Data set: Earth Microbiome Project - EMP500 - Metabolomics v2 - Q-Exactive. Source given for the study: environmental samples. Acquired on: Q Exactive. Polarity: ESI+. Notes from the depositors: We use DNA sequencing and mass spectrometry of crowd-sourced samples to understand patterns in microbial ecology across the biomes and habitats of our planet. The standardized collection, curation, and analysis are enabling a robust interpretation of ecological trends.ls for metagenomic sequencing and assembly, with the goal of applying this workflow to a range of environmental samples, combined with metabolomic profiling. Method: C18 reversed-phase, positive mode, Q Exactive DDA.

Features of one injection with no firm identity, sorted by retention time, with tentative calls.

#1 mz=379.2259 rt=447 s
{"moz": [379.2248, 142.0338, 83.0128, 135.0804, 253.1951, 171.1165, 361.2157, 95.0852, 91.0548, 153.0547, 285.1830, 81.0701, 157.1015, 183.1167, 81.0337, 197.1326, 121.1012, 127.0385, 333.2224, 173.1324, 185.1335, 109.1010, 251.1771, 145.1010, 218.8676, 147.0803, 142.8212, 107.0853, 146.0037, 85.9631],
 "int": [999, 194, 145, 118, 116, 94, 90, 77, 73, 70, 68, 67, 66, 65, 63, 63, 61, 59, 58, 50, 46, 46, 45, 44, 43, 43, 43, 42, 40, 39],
 "ann": ["C25H31O3+ (precursor)", "", "C4H3O2+", "C9H11O+", "C19H25+", "C13H15+", "C25H29O2+ (loss of H2O)", "C7H11+", "C7H7+", "C8H9O3+", "", "C6H9+", "C12H13+", "C14H15+", "C5H5O+", "C15H17+", "C9H13+", "C6H7O3+", "C24H29O+ (loss of CH2O2)", "C13H17+", "", "C8H13+", "", "C11H13+", "", "C10H11O+", "", "C8H11+", "", ""]}
Call: Ion formula probably C25H31O3+. Possibly formed in the source.

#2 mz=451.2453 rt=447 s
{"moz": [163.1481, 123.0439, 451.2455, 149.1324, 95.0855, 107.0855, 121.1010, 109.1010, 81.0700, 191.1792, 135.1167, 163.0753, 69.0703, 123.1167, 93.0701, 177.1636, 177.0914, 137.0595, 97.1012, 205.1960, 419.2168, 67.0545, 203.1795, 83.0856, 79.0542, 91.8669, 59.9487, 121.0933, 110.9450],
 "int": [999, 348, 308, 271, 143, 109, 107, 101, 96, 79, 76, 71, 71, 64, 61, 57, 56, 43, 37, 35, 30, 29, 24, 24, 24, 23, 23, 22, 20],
 "ann": ["C12H19+", "C7H7O2+", "C26H36NaO5+ (precursor)", "C11H17+", "C7H11+", "C8H11+", "C9H13+", "C8H13+", "C6H9+", "C14H23+", "C10H15+", "C10H11O2+", "C5H9+", "C9H15+", "C7H9+", "C13H21+", "C11H13O2+", "C8H9O2+", "", "", "", "", "", "", "", "", "", "", ""]}
Call: Ion formula probably C26H36NaO5+. Another ion of the same compound would help confirm this.

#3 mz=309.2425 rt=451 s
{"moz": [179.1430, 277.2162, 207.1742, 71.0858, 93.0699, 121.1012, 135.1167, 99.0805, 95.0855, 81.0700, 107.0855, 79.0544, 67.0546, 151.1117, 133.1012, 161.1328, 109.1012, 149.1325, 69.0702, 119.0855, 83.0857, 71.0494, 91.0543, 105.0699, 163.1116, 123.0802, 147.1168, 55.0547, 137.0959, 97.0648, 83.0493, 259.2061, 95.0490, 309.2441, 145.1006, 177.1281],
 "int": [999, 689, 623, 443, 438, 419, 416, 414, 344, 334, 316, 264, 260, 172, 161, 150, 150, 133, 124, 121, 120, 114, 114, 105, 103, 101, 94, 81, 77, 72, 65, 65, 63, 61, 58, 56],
 "ann": ["C12H19O+", "C18H29O2+ (loss of CH4O)", "C14H23O+", "C5H11+", "C7H9+", "C9H13+", "C10H15+", "C6H11O+", "C7H11+", "C6H9+", "C8H11+", "C6H7+", "C5H7+", "C10H15O+", "C10H13+", "C12H17+", "C8H13+", "C11H17+", "C5H9+", "C9H11+", "C6H11+", "C4H7O+", "C7H7+", "C8H9+", "C11H15O+", "C8H11O+", "C11H15+", "C4H7+", "C9H13O+", "C6H9O+", "C5H7O+", "C18H27O+ (loss of CH6O2)", "C6H7O+", "C19H33O3+ (precursor)", "C11H13+", "C12H17O+"]}
Call: Tentatively the lipid FA 18:3;O methyl ester (C19H32O3, [M+H]+).

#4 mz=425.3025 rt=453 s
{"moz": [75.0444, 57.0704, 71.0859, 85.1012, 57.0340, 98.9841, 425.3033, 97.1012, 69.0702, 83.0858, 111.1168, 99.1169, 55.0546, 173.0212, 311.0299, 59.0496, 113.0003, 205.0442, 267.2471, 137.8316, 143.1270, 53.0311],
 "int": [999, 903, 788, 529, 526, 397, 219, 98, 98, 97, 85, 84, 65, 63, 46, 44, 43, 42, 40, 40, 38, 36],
 "ann": ["C3H7O2+", "C4H9+", "C5H11+", "C6H13+", "C3H5O+", "H4O4P+", "C21H46O6P+ (precursor)", "C7H13+", "C5H9+", "C6H11+", "C8H15+", "C7H15+", "C4H7+", "C3H10O6P+", "", "C3H7O+", "CH6O4P+", "", "", "", "", ""]}
Call: Tentatively the lipid LPA O-18:0 (C21H45O6P, [M+H]+).

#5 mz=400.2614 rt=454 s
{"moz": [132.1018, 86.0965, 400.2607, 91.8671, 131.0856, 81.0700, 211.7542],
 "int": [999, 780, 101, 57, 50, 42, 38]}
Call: Ion formula probably C26H35NNaO+. Another ion of the same compound would help confirm this.

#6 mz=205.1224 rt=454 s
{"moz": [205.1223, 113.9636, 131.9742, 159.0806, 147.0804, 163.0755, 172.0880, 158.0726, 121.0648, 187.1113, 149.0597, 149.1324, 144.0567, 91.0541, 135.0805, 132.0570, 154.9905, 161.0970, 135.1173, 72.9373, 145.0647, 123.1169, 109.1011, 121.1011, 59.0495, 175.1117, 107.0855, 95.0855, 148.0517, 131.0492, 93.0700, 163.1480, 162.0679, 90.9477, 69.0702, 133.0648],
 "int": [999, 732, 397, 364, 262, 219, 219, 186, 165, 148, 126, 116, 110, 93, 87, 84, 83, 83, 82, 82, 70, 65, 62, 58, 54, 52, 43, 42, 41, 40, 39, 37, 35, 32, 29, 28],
 "ann": ["C13H17O2+ (precursor)", "", "", "C11H11O+ (loss of C2H6O)", "C10H11O+ (loss of C3H6O)", "C10H11O2+ (loss of C3H6)", "C12H12O+•", "C11H10O+•", "C8H9O+ (loss of C5H8O)", "C13H15O+ (loss of H2O)", "C9H9O2+ (loss of C4H8)", "C11H17+ (loss of C2O2)", "C10H8O+•", "C7H7+", "C9H11O+ (loss of C4H6O)", "C9H8O+•", "", "C11H13O+ (loss of C2H4O)", "C10H15+ (loss of C3H2O2)", "", "C10H9O+ (loss of C3H8O)", "C9H15+ (loss of C4H2O2)", "C8H13+ (loss of C5H4O2)", "C9H13+ (loss of C4H4O2)", "C3H7O+", "C12H15O+ (loss of CH2O)", "C8H11+ (loss of C5H6O2)", "C7H11+", "", "C9H7O+ (loss of C4H10O)", "C7H9+", "", "", "", "", ""]}
Call: Composition C13H17O2+; not identified further.

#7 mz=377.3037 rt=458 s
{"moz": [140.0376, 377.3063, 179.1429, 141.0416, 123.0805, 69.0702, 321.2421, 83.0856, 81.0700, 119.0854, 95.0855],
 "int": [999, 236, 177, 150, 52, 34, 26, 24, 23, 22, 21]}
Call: Ion formula probably C24H41O3+. This scan alone may not settle the call. Some main peaks are unassigned, so the spectrum may be mixed.

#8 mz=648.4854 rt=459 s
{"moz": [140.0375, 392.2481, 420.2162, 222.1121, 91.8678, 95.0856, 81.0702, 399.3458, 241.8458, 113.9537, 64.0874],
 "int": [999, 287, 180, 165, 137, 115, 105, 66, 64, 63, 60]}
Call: By mass alone: 95.0856 C7H11+, 81.0702 C6H9+. Formula: undetermined. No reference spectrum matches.

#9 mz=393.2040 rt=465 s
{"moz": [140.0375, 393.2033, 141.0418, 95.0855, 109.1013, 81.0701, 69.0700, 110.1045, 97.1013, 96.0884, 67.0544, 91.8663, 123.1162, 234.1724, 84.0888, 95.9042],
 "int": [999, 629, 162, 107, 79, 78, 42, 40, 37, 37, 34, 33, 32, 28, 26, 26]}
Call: Ion formula probably C23H30NaO4+. Another ion of the same compound would help confirm this. Some main peaks are unassigned, so the spectrum may be mixed.

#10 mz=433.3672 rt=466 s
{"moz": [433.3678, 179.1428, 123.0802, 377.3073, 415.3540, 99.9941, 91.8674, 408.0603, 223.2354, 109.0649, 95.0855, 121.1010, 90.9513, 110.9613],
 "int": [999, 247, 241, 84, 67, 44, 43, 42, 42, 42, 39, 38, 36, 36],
 "ann": ["C28H49O3+ (precursor)", "C12H19O+", "C8H11O+", "", "", "", "", "", "", "C7H9O+", "C7H11+", "C9H13+", "", ""]}
Call: Composition C28H49O3+; not identified further. This scan alone may not settle the call.

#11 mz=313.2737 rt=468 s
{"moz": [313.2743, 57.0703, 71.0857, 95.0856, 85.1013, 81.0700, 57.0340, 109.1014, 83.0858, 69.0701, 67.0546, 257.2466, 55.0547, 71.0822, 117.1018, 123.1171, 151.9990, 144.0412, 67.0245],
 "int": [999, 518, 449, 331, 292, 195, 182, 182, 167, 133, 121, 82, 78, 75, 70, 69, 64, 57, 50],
 "ann": ["C19H37O3+ (precursor)", "C4H9+", "C5H11+", "C7H11+", "C6H13+", "C6H9+", "C3H5O+", "C8H13+", "C6H11+", "C5H9+", "C5H7+", "C16H33O2+ (loss of C3H4O)", "C4H7+", "", "", "C9H15+", "", "", ""]}
Call: Likely the lipid MG 16:0 (C19H38O4, [M+H-H2O]+).

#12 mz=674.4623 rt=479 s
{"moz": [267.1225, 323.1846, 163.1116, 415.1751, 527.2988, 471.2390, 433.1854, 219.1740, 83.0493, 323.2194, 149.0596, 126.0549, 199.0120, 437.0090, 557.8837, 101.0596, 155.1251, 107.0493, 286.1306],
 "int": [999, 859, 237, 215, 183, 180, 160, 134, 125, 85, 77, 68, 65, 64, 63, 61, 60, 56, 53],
 "ann": ["C14H19O5+", "C18H27O5+", "C11H15O+", "", "", "", "C23H29O8+", "C15H23O+ (*Cc1cc(C(C)(C)C)c(O)c(C(C)(C)C)c1)", "C5H7O+", "", "C9H9O2+", "", "", "", "", "C5H9O2+", "", "C7H7O+ hydroxybenzyl", ""]}
Call: [M+NH4]+ of C39H60O8, probably CC(C)(C)c1cc(CCC(=O)OCC(CO)(CO)COC(=O)CCc2cc(C(C)(C)C)c(O)c(C(C)(C)C)c2)cc(C(C)(C)C)c1O. Class: Benzene and substituted derivatives.
Possible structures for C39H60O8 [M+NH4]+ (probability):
- CC(C)(C)c1cc(CCC(=O)OCC(CO)(CO)COC(=O)CCc2cc(C(C)(C)C)c(O)c(C(C)(C)C)c2)cc(C(C)(C)C)c1O 0.76
- other 0.24

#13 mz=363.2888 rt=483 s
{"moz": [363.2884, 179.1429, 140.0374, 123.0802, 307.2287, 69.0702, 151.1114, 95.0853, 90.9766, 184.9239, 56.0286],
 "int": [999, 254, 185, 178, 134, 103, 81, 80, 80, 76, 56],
 "ann": ["C23H39O3+ (precursor)", "C12H19O+", "", "C8H11O+", "", "C5H9+", "C10H15O+", "C7H11+", "", "", ""]}
Call: [M+H]+ of C23H38O3; a weak lead is methyl 11-(3,4-dimethyl-5-pentylfuran-2-yl)undec-10-enoate, CCCCCc1oc(C=CCCCCCCCCC(=O)OC)c(C)c1C or something close to it. This scan alone may not settle the call.
Possible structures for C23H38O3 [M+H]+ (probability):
- methyl 11-(3,4-dimethyl-5-pentylfuran-2-yl)undec-10-enoate, CCCCCc1oc(C=CCCCCCCCCC(=O)OC)c(C)c1C 0.63
- other 0.37

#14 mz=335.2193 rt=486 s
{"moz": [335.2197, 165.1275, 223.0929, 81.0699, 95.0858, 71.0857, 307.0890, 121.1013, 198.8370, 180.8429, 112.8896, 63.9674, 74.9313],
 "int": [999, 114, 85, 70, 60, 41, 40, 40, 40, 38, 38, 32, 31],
 "ann": ["C18H32NaO4+ (precursor)", "C11H17O+", "", "C6H9+", "C7H11+", "C5H11+", "", "C9H13+", "", "", "", "", ""]}
Call: Ion formula probably C18H32NaO4+.

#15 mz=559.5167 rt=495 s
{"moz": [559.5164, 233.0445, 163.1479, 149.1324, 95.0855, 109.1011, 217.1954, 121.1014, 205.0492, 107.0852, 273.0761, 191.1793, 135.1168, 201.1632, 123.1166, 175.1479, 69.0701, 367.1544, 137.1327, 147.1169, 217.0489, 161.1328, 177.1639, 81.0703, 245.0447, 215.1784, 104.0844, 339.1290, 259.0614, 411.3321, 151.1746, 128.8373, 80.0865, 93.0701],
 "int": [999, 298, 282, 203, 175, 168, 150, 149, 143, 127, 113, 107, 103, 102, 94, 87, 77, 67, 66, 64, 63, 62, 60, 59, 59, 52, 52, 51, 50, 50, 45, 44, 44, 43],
 "ann": ["C34H68N2NaO2+ (precursor)", "", "C12H19+", "C11H17+", "C7H11+", "C8H13+", "C16H25+", "C9H13+", "", "C8H11+", "", "C14H23+", "C10H15+", "C15H21+", "C9H15+", "C13H19+", "C5H9+", "", "C10H17+", "C11H15+", "", "C12H17+", "C13H21+", "C6H9+", "", "C16H23+", "", "", "", "", "", "", "", "C7H9+"]}
Call: Composition C34H68N2NaO2+; not identified further. Class: Fatty Acyls. Another ion of the same compound would help confirm this.

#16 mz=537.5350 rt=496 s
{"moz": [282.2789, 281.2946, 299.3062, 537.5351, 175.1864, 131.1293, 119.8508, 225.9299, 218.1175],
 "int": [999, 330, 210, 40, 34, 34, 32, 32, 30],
 "ann": ["C18H36NO+", "C18H37N2+", "C18H39N2O+", "C34H69N2O2+ (precursor)", "", "", "", "", ""]}
Call: [M+H]+ of C34H68N2O2; probably N-[2-(hexadecanoylamino)ethyl]hexadecanamide, CCCCCCCCCCCCCCCC(=O)NCCNC(=O)CCCCCCCCCCCCCCC or a near isomer. Class: Fatty Acyls.
Possible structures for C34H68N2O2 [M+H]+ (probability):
- N-[2-(hexadecanoylamino)ethyl]hexadecanamide, CCCCCCCCCCCCCCCC(=O)NCCNC(=O)CCCCCCCCCCCCCCC 0.72
- 2-hexyl-N-[2-(2-hexyldecanoylamino)ethyl]decanamide, CCCCCCCCC(CCCCCC)C(=O)NCCNC(=O)C(CCCCCC)CCCCCCCC 0.04
- other 0.24
